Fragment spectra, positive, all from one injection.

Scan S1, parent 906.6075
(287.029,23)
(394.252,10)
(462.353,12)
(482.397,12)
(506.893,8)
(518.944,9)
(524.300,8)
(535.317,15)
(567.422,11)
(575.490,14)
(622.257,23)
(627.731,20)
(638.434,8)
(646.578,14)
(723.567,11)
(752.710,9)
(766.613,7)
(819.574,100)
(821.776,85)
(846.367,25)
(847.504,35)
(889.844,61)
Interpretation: Tentative composition C47H89NO13P+. Eluted at 1080 s.

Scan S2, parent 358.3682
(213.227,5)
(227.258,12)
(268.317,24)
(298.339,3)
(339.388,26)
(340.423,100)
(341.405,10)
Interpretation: Tentative composition C22H48NO2+. Much of the strong signal is not assigned to this ion. Eluted at 1081 s.

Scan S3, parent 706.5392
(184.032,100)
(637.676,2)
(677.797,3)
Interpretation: Tentatively the lipid PC 30:0 (C38H76NO8P, [M+H]+). Confidence 0.54. Eluted at 1083 s.

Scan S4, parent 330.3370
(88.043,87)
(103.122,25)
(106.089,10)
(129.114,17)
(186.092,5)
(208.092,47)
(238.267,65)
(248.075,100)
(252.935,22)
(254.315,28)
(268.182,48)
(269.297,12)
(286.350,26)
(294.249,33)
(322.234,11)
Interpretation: Tentative composition C20H44NO2+. Much of the strong signal is not assigned to this ion. Eluted at 1089 s.

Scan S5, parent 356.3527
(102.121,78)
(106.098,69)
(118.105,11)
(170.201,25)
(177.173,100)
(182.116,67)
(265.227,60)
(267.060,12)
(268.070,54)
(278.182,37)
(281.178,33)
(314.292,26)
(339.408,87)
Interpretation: Composition C22H46NO2+; not identified further. Much of the strong signal is not assigned to this ion. Eluted at 1091 s.

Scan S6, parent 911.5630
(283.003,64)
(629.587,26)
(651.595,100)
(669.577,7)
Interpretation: C47H85NaO13P+; most likely C47H85O13P as [M+Na]+. No structure assigned. This scan alone may not settle the call. Confidence 0.76. Eluted at 1091 s.
Assigned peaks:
- 651.595: C41H79O5+

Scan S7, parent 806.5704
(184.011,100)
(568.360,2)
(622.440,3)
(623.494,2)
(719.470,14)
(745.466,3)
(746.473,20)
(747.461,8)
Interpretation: Tentative composition C46H81NO8P+. This scan alone may not settle the call. Eluted at 1092 s.

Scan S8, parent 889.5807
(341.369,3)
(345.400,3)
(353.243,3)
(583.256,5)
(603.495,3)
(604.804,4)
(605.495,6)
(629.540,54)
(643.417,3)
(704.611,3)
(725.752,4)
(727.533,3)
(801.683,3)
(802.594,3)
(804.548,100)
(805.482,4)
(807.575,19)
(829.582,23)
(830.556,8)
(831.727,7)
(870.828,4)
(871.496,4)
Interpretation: Tentative composition C47H86O13P+. This scan alone may not settle the call. Eluted at 1093 s.

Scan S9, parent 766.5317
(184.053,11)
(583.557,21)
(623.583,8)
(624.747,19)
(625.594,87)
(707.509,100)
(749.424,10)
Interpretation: Tentative composition C43H75NO8P+. The selected precursor is its M+2 isotope peak. Eluted at 1094 s.

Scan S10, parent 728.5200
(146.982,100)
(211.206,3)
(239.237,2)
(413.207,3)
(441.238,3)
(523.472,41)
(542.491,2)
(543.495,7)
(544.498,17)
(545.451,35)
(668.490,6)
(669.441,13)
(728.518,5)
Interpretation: C38H76NNaO8P+; most likely C38H76NO8P as [M+Na]+. No structure assigned. Likely class: Glycerophospholipids. Confidence 0.89. Eluted at 1108 s.
Assigned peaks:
- 728.518: C38H76NNaO8P+ precursor
- 146.982: C2H5NaO4P+

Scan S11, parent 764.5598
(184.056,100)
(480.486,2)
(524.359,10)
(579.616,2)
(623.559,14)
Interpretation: Tentative composition C44H79NO7P+. This scan alone may not settle the call. Eluted at 1113 s.

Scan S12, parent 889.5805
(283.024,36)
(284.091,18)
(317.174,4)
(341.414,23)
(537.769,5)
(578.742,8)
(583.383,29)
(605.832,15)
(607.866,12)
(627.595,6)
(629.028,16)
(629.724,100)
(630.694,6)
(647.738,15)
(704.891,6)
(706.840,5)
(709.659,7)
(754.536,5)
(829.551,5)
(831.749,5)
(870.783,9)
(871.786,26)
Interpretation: Tentative composition C47H86O13P+. This scan alone may not settle the call. Much of the strong signal is not assigned to this ion. Eluted at 1122 s.

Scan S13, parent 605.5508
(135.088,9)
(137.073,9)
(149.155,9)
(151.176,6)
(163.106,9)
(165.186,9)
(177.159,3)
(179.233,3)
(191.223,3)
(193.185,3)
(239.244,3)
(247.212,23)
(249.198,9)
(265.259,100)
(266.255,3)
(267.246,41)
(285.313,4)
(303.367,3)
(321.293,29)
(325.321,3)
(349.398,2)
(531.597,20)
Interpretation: Tentative composition C39H73O4+. This scan alone may not settle the call. Much of the strong signal is not assigned to this ion. Eluted at 1128 s.

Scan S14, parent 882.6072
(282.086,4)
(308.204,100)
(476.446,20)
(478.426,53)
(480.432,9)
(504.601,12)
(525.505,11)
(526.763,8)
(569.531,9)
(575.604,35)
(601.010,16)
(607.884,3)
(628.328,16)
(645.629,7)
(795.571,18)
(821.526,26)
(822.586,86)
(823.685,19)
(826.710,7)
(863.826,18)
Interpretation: Tentative composition C45H89NO13P+. This ion alone may not settle the call. Eluted at 1131 s.

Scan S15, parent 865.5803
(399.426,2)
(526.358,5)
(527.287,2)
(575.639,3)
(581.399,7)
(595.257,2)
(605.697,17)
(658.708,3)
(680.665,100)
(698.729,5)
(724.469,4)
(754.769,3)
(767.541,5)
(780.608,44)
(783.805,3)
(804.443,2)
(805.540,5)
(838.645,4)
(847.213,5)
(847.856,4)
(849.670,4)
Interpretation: Tentative composition C45H86O13P+. This ion alone may not settle the call. Much of the strong signal is not assigned to this ion. Eluted at 1136 s.

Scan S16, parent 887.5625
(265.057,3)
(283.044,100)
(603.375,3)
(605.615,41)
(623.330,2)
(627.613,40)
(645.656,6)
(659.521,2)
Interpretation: C45H85NaO13P+; most likely C45H85O13P as [M+Na]+. No structure assigned. This scan alone may not settle the call. Confidence 0.75. Eluted at 1139 s.
Assigned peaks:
- 283.044: C12H11O8+

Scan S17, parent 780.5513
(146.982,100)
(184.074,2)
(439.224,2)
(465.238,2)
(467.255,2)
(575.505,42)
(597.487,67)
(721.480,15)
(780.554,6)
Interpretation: C42H80NNaO8P+; most likely C42H80NO8P as [M+Na]+. No structure assigned. Likely class: Glycerophospholipids. Confidence 0.83. Eluted at 1145 s.
Assigned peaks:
- 780.554: C42H80NNaO8P+ precursor
- 721.480: C39H71NaO8P+ loss of C3H9N
- 575.505: C37H67O4+
- 146.982: C2H5NaO4P+

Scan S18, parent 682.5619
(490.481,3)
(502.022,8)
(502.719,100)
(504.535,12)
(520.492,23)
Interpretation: Reads as inorganic or metal-containing ion. Confidence 0.80. Eluted at 1151 s.

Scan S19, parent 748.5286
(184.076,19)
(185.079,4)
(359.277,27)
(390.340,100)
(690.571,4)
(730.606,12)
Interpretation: Composition C43H75NO7P+; not identified further. This scan alone may not settle the call. Confidence 0.95. Eluted at 1151 s.
Assigned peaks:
- 184.076: C12H10NO+

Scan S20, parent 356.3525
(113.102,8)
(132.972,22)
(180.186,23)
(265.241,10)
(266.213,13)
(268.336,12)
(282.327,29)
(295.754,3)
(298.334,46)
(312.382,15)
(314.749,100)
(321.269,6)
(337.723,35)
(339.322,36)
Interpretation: Composition C22H46NO2+; not identified further. Much of the strong signal is not assigned to this ion. Eluted at 1157 s.

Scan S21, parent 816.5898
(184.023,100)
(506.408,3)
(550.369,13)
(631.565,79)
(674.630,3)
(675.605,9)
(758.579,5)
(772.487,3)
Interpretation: Tentative composition C48H83NO7P+. This scan alone may not settle the call. Eluted at 1167 s.

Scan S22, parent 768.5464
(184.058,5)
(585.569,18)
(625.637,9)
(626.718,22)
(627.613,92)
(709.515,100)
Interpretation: Tentative composition C43H77NO8P+. The selected precursor is its M+2 isotope peak. Eluted at 1170 s.

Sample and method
Source: Homo sapiens
Instrument: LTQ Orbitrap Velos
Strain: HEK293T
Treatment: empty vector control (PLVX)
Time: 48 h
Material: cells
Study: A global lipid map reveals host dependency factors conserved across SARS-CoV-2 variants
